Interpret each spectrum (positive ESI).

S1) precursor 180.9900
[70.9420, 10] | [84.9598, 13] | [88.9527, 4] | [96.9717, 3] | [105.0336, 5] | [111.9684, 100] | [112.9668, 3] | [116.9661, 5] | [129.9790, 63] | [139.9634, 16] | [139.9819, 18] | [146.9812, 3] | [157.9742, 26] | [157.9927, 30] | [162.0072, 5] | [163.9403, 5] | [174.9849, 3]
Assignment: Likely inorganic or metal-containing ion. Confidence 0.80. Observed at 0.2 min.

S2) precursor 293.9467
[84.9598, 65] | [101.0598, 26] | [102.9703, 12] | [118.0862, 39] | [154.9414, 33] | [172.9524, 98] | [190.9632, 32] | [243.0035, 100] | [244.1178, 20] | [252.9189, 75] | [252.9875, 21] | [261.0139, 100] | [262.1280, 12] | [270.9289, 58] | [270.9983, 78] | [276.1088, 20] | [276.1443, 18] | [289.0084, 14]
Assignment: Unknown. Observed at 0.3 min.

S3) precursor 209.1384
[59.0497, 16] = C3H7O+ loss of C6H14O4 | [68.9718, 2] | [84.9599, 9] | [89.0598, 100] = C4H9O2+ loss of C5H12O3 | [103.0755, 3] | [107.0702, 5] = C4H11O3+ loss of C5H10O2 | [120.9931, 2] | [133.0860, 14] = C6H13O3+ loss of C3H8O2 | [149.0602, 4] | [151.0968, 22] = C6H15O4+ loss of C3H6O | [157.9931, 5] | [167.9769, 10] | [185.9883, 9] | [187.0276, 9] | [192.1017, 3] | [203.9388, 11] | [204.9764, 2] | [205.0383, 5]
Assignment: Ion C9H21O5+, likely [M+H]+ of C9H20O5; structure open. Class: Organooxygen compounds. This scan alone may not settle the call. Confidence 0.93. Observed at 0.7 min.
Possible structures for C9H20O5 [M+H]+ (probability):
- COCCOCCOCCOCCO, p=10%
- 2-[2-[2-(2-hydroxyethoxy)ethoxy]ethoxy]propan-1-ol, CC(CO)OCCOCCOCCO (in silico), p=6%
- 3-[2-[2-(2-hydroxyethoxy)ethoxy]ethoxy]propan-1-ol, OCCCOCCOCCOCCO (in silico), p=4%
- none of these, p=80%

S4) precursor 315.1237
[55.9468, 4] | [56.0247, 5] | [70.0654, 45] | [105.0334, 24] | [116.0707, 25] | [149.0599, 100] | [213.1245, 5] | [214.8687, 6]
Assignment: Low-mass fragments fit 116.0707 C5H10NO2+, 70.0654 C4H8N+. Observed at 1.0 min.

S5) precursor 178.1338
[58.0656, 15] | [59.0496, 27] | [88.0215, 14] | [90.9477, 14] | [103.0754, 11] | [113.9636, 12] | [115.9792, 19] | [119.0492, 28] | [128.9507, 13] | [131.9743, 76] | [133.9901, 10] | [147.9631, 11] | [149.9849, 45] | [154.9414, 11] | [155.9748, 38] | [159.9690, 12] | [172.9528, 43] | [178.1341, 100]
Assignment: Tentative composition C10H16N3+. This spectrum alone may not be enough to confirm it. Much of the strong signal is not assigned to this ion. Observed at 1.2 min.

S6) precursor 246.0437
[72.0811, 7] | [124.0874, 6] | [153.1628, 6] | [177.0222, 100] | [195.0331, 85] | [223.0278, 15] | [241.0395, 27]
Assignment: Reads as calcium adduct ion (CaC11H12NO3+). Confidence 0.63. Observed at 2.3 min.

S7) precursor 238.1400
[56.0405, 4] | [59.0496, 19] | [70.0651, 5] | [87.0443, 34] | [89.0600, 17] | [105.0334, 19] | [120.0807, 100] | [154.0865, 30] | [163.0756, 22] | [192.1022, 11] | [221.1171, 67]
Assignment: Low-mass fragments fit 89.0600 C4H9O2+, 87.0443 C4H7O2+, 70.0651 C4H8N+, 59.0496 C3H7O+. Observed at 2.8 min.

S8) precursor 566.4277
[50.9110, 6] | [58.9703, 5] | [61.0144, 7] | [80.0343, 6] = CH6NO3+ | [96.0809, 26] = C6H10N+ | [114.0913, 66] = C6H12NO+ | [209.1649, 44] = C12H21N2O+ | [226.1923, 8] = C12H24N3O+ | [322.2488, 37] = C18H32N3O2+ | [332.9216, 8] | [336.0737, 8] | [339.2741, 10] = C18H35N4O2+ | [352.9492, 8] | [435.3345, 13] | [548.4175, 31] = C30H54N5O4+ loss of H2O | [566.4269, 100] = C30H56N5O5+ (precursor)
Assignment: Tentatively O=C1CCCCCNC(=O)CCCCCNC(=O)CCCCCNC(=O)CCCCCNC(=O)CCCCCN1 (C30H55N5O5, [M+H]+). Confidence 0.55. Observed at 3.2 min.
Possible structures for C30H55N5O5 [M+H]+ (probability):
- O=C1CCCCCNC(=O)CCCCCNC(=O)CCCCCNC(=O)CCCCCNC(=O)CCCCCN1, p=55%
- none of these, p=45%

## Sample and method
Source: Homo sapiens
Mass spectrometer: Q Exactive
Study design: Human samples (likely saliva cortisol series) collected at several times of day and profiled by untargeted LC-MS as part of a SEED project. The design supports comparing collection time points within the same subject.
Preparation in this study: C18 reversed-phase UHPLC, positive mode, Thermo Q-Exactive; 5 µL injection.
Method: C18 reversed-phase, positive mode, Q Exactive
Time: waking
Data set: SEED - - part 1 Jan 2018
